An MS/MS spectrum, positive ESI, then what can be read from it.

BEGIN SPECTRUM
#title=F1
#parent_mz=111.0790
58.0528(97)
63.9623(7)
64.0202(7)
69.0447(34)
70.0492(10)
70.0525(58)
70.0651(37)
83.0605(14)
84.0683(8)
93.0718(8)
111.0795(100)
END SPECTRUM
Small ions: 83.0605 C4H7N2+, 70.0651 C4H8N+, 69.0447 C3H5N2+. No formula scored well. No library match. Retention 9.6 min.

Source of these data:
Sample origin: Mus musculus
Mass spectrometer: Q Exactive
Extract: 70% methanol
Material: ileum
Data set: BAAT knockout mouse metabolome
Repository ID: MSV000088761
